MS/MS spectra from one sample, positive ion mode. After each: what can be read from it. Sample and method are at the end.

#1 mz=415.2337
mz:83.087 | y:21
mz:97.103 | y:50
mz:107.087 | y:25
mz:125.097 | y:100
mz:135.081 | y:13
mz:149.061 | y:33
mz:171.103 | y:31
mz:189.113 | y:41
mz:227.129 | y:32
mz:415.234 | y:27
Ion formula probably C21H35O8+. It comes off at 4.8 min.
Peak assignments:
- 415.234: precursor
- 227.129: C12H19O4+
- 189.113: C9H17O4+
- 171.103: C9H15O3+
- 149.061: C9H9O2+
- 135.081: C9H11O+
- 125.097: C8H13O+
- 107.087: C8H11+
- 97.103: C7H13+
- 83.087: C6H11+

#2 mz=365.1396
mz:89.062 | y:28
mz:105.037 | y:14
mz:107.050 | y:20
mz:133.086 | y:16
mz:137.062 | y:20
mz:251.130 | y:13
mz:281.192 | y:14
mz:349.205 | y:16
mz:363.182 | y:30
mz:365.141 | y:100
Ion formula probably C20H22NaO5+. A better scan would help confirm this. It comes off at 3.6 min.

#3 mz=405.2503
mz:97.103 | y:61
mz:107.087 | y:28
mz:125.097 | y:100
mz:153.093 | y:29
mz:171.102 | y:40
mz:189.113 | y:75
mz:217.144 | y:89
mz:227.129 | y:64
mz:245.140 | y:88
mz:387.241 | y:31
Ion formula probably C20H37O8+. It comes off at 4.7 min.
Peak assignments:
- 387.241: C20H35O7+
- 245.140: C12H21O5+
- 227.129: C12H19O4+
- 217.144: C11H21O4+
- 189.113: C9H17O4+
- 171.102: C9H15O3+
- 153.093: C9H13O2+
- 125.097: C8H13O+
- 107.087: C8H11+
- 97.103: C7H13+

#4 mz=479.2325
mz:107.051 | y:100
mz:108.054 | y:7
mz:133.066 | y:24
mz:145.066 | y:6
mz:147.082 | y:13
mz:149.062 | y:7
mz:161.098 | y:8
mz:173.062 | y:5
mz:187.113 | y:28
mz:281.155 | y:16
[M+H]+ of C25H34O9; a weak lead is OCC1OC(OC(CCc2ccc(O)cc2)CC(O)CCc2ccc(O)cc2)C(O)C(O)C1O or something close to it. Likely class: Diarylheptanoids. It comes off at 3.6 min.
Peak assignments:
- 281.155: C19H21O2+
- 187.113: C13H15O+
- 173.062: C11H9O2+
- 161.098: C11H13O+
- 149.062: C9H9O2+
- 147.082: C10H11O+
- 145.066: C10H9O+
- 133.066: C9H9O+
- 107.051: C7H7O+
Ranked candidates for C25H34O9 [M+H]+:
- 0.32 OCC1OC(OC(CCc2ccc(O)cc2)CC(O)CCc2ccc(O)cc2)C(O)C(O)C1O
- 0.04 OCC1OC(OC(CCc2ccc(O)cc2)C(O)CCCc2ccc(O)cc2)C(O)C(O)C1O
- 0.64 not listed

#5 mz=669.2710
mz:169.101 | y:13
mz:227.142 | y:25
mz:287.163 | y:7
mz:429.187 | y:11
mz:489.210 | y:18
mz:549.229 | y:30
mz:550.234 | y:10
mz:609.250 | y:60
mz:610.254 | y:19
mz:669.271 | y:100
Ion formula probably C30H46NaO15+. A better scan would help confirm this. It comes off at 5.3 min.
Peak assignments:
- 669.271: precursor
- 609.250: C28H42NaO13+
- 549.229: C26H38NaO11+
- 489.210: C24H34NaO9+
- 429.187: C22H30NaO7+

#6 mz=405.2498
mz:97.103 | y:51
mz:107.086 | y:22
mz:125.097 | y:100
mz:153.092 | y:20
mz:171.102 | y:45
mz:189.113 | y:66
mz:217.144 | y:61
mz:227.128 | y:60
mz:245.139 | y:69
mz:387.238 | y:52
Ion formula probably C20H37O8+. It comes off at 4.7 min.
Peak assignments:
- 387.238: C20H35O7+
- 245.139: C12H21O5+
- 227.128: C12H19O4+
- 217.144: C11H21O4+
- 189.113: C9H17O4+
- 171.102: C9H15O3+
- 153.092: C9H13O2+
- 125.097: C8H13O+
- 107.086: C8H11+
- 97.103: C7H13+

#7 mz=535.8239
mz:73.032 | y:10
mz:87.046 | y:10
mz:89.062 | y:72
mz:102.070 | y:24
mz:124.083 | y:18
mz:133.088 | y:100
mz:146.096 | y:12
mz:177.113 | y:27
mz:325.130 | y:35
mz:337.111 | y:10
Fragments with one fitting formula: 89.062 C4H9O2+, 87.046 C4H7O2+. Often a marker: 89.062 (polyethylene glycol unit); isomers are possible. Formula: undetermined. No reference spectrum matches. It comes off at 4.0 min.

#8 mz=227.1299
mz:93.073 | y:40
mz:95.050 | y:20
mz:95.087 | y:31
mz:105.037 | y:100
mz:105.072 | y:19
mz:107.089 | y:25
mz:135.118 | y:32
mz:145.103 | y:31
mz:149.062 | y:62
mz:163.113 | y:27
Ion C12H19O4+, likely [M+H]+ of C12H18O4; structure open. It comes off at 4.2 min.
Peak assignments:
- 163.113: C11H15O+
- 149.062: C9H9O2+
- 145.103: C11H13+
- 135.118: C10H15+
- 105.072: C8H9+
- 95.087: C7H11+
- 95.050: C6H7O+

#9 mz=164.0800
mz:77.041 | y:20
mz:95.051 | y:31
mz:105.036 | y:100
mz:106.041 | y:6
Ion formula probably C10H11O2+. What was isolated is the M+1 isotope of that ion. It comes off at 4.5 min.

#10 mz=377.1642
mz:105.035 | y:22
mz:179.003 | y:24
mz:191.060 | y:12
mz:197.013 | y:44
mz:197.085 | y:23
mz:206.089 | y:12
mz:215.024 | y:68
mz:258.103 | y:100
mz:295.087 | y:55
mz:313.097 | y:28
Candidate ion formulas, none certain: C18H25N4O3S+ (91% of fragment height). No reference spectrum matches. It comes off at 4.6 min.

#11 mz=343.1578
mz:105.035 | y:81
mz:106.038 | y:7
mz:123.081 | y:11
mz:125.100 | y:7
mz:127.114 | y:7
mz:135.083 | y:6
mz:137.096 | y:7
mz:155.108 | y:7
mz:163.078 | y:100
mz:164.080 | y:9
[M+H]+ of C20H22O5; a weak lead is Di(propylene glycol) dibenzoate, CC(COCC(C)OC(=O)c1ccccc1)OC(=O)c1ccccc1 or something close to it. A better scan would help confirm this. It comes off at 4.3 min.
Peak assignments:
- 163.078: C10H11O2+
- 155.108: C9H15O2+
- 137.096: C9H13O+
- 127.114: C8H15O+
- 123.081: C8H11O+
- 105.035: C7H5O+
Ranked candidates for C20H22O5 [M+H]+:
- 0.36 Di(propylene glycol) dibenzoate, CC(COCC(C)OC(=O)c1ccccc1)OC(=O)c1ccccc1
- 0.08 3-(3-benzoyloxypropoxy)propyl benzoate, O=C(OCCCOCCCOC(=O)c1ccccc1)c1ccccc1
- 0.07 2-(2-benzoyloxypropoxy)propyl benzoate, CC(COC(=O)c1ccccc1)OCC(C)OC(=O)c1ccccc1
- 0.03 3-(2-benzoyloxypropoxy)propyl benzoate, CC(COCCCOC(=O)c1ccccc1)OC(=O)c1ccccc1
- 0.46 not listed

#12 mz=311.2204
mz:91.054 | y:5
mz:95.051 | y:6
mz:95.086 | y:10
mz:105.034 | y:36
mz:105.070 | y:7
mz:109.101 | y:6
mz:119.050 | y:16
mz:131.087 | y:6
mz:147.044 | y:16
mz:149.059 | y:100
Composition C18H31O4+; not identified further. A better scan would help confirm this. It comes off at 5.5 min.
Peak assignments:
- 149.059: C9H9O2+
- 147.044: C9H7O2+
- 131.087: C10H11+
- 119.050: C8H7O+
- 109.101: C8H13+
- 105.070: C8H9+
- 105.034: C7H5O+
- 95.086: C7H11+
- 95.051: C6H7O+
- 91.054: C7H7+

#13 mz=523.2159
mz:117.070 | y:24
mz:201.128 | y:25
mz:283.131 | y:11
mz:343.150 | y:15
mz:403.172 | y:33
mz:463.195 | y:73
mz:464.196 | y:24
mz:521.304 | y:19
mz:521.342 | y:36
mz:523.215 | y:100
Ion C24H36NaO11+, likely [M+Na]+ of C24H36O11; structure open. It comes off at 5.0 min.
Peak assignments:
- 523.215: precursor
- 463.195: C22H32NaO9+
- 403.172: C20H28NaO7+
- 343.150: C18H24NaO5+
- 117.070: C9H9+

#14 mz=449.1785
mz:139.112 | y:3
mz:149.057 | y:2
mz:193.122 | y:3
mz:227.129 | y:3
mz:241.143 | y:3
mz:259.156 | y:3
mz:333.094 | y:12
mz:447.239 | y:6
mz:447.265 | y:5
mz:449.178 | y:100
Ion formula probably C21H30NaO9+. It comes off at 5.0 min.
Peak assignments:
- 449.178: precursor
- 333.094: C15H18NaO7+
- 259.156: C13H23O5+
- 149.057: C7H10NaO2+

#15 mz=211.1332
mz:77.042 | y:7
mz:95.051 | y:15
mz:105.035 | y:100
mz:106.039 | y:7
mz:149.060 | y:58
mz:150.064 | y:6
Ion C12H19O3+, likely [M+H]+ of C12H18O3; structure open. It comes off at 4.9 min.
Peak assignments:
- 149.060: C9H9O2+
- 105.035: C7H5O+
- 95.051: C6H7O+

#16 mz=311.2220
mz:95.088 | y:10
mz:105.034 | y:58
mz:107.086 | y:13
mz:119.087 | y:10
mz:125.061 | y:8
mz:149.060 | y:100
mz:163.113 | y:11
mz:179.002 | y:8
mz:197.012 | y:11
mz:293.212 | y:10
Ion formula probably C18H31O4+. It comes off at 4.9 min.
Peak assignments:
- 293.212: C18H29O3+
- 163.113: C11H15O+
- 149.060: C9H9O2+
- 125.061: C7H9O2+
- 119.087: C9H11+
- 107.086: C8H11+
- 105.034: C7H5O+
- 95.088: C7H11+

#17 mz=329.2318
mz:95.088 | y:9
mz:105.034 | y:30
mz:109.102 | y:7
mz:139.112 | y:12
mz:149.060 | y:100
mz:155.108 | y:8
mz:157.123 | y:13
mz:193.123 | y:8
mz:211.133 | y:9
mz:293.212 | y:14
A weak lead: FA 18:2;O3, C18H32O5, [M+H]+. It comes off at 5.0 min.
Peak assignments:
- 293.212: C18H29O3+
- 211.133: C12H19O3+
- 157.123: C9H17O2+
- 155.108: C9H15O2+
- 149.060: C9H9O2+
- 139.112: C9H15O+
- 109.102: C8H13+
- 105.034: C7H5O+
- 95.088: C7H11+

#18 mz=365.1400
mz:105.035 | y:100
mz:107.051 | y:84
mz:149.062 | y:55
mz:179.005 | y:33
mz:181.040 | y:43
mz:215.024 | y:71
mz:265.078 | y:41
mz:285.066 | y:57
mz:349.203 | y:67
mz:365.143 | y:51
Ion formula probably C20H22NaO5+. A better scan would help confirm this. Some main peaks are unassigned, so the spectrum may be mixed. It comes off at 3.7 min.

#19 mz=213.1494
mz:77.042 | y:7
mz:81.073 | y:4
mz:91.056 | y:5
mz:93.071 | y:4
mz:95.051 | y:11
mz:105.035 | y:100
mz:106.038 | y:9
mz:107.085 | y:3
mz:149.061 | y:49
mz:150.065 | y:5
Composition C12H21O3+; not identified further. A better scan would help confirm this. It comes off at 4.7 min.
Peak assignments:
- 105.035: C7H5O+
- 95.051: C6H7O+
- 93.071: C7H9+
- 91.056: C7H7+

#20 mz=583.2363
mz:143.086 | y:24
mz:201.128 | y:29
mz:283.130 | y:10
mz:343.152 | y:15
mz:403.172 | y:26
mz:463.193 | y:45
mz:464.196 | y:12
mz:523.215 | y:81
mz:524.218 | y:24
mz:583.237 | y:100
Ion C26H40NaO13+, likely [M+Na]+ of C26H40O13; structure open. It comes off at 5.1 min.
Peak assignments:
- 583.237: precursor
- 523.215: C24H36NaO11+
- 403.172: C20H28NaO7+
- 343.152: C18H24NaO5+
- 283.130: C16H20NaO3+
- 143.086: C11H11+

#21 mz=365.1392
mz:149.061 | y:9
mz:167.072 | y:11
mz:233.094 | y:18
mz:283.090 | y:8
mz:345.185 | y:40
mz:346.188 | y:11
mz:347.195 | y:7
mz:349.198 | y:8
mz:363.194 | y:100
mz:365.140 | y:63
Ion formula probably C20H22NaO5+. A better scan would help confirm this. It comes off at 3.6 min.

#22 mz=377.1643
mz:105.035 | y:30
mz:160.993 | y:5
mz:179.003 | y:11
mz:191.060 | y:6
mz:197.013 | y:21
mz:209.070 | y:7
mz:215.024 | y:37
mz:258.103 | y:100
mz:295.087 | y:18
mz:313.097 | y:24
Candidate ion formulas, none certain: C18H25N4O3S+ (92% of fragment height). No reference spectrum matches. It comes off at 4.6 min.

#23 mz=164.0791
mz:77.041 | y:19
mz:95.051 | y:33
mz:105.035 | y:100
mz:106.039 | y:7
Composition C10H11O2+; not identified further. What was isolated is the M+1 isotope of that ion. It comes off at 5.1 min.

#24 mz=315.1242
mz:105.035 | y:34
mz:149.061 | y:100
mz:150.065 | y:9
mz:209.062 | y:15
Likely Diethylene glycol dibenzoate, O=C(OCCOCCOC(=O)c1ccccc1)c1ccccc1 or a close isomer (C18H18O5, [M+H]+). It comes off at 4.6 min.
Peak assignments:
- 209.062: C14H9O2+
- 149.061: C9H9O2+
- 105.035: C7H5O+
Ranked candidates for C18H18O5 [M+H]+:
- 0.48 Diethylene glycol dibenzoate, O=C(OCCOCCOC(=O)c1ccccc1)c1ccccc1
- 0.52 not listed

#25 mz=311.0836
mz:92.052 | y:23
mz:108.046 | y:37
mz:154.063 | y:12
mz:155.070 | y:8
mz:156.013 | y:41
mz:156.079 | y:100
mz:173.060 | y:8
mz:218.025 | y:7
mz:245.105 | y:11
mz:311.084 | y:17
[M+H]+ of C12H14N4O4S; a weak lead is Sulfadimethoxine, COc1cc(NS(=O)(=O)c2ccc(N)cc2)nc(OC)n1 or something close to it. A better scan would help confirm this. It comes off at 3.9 min.
Peak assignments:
- 311.084: precursor
- 245.105: C12H13N4O2+
- 218.025: C6H8N3O4S+
- 156.079: C6H10N3O2+
- 156.013: C6H6NO2S+
- 155.070: C8H11O3+
- 154.063: C6H8N3O2+
- 108.046: C6H6NO+
Ranked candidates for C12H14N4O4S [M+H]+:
- 0.24 Sulfadimethoxine, COc1cc(NS(=O)(=O)c2ccc(N)cc2)nc(OC)n1
- 0.07 Sulfadoxine, COc1ncnc(NS(=O)(=O)c2ccc(N)cc2)c1OC
- 0.03 sulphamoprine, COc1cc(OC)nc(NS(=O)(=O)c2ccc(N)cc2)n1
- 0.66 not listed

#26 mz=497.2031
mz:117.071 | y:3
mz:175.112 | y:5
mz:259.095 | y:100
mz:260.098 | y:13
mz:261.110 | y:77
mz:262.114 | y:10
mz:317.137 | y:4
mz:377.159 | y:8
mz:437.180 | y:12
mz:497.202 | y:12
Ion C22H34NaO11+, likely [M+Na]+ of C22H34O11; structure open. A better scan would help confirm this. It comes off at 4.8 min.
Peak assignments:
- 497.202: precursor
- 437.180: C20H30NaO9+

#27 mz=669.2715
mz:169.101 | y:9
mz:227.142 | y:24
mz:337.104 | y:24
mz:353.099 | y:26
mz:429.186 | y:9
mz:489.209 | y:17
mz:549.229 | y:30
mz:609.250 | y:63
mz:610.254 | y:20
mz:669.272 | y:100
Ion C30H46NaO15+, likely [M+Na]+ of C30H46O15; structure open. A better scan would help confirm this. It comes off at 5.3 min.
Peak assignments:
- 669.272: precursor
- 609.250: C28H42NaO13+
- 549.229: C26H38NaO11+
- 489.209: C24H34NaO9+
- 429.186: C22H30NaO7+

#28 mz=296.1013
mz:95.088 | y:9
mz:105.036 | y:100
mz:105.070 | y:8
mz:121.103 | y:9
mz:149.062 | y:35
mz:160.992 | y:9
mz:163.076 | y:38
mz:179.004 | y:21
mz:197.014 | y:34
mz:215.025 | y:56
Fragments with one fitting formula: 121.103 C9H13+, 95.088 C7H11+. Formula: undetermined. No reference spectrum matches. It comes off at 4.6 min.

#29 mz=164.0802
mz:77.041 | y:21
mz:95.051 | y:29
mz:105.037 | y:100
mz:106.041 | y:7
Ion formula probably C10H11O2+. What was isolated is the M+1 isotope of that ion. It comes off at 4.4 min.

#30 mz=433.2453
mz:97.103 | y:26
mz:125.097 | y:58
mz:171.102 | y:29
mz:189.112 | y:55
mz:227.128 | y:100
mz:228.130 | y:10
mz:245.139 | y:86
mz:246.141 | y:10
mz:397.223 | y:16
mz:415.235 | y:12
Reads as magnesium adduct ion (MgC18H39N3O5S+). It comes off at 4.8 min.

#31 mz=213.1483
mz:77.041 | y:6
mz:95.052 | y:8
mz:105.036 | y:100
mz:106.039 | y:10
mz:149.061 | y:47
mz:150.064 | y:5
Ion formula probably C12H21O3+. The call may need more than this one scan. It comes off at 4.4 min.
Peak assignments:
- 105.036: C7H5O+
- 77.041: C6H5+

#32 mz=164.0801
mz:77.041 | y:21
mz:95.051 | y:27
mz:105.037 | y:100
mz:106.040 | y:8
Ion formula probably C10H11O2+. What was isolated is the M+1 isotope of that ion. It comes off at 4.5 min.

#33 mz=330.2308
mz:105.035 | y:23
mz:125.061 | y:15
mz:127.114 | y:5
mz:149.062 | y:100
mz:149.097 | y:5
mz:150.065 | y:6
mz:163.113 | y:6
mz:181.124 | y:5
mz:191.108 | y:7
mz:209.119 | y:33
Ion C17H32NO5+, likely [M+NH4]+ of C17H28O5; structure open. A better scan would help confirm this. It comes off at 4.3 min.
Peak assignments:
- 181.124: C11H17O2+
- 163.113: C11H15O+
- 149.097: C10H13O+
- 149.062: C9H9O2+
- 127.114: C8H15O+
- 125.061: C7H9O2+
- 105.035: C7H5O+

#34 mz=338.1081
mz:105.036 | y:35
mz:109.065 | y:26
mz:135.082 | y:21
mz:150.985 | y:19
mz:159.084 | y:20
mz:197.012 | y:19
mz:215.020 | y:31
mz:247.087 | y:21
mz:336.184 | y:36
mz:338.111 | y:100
Ion formula probably C18H18NaO5+. What was isolated is the M+1 isotope of that ion. It comes off at 5.0 min.

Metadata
Sample origin: Homo sapiens
MS platform: maXis
Preparation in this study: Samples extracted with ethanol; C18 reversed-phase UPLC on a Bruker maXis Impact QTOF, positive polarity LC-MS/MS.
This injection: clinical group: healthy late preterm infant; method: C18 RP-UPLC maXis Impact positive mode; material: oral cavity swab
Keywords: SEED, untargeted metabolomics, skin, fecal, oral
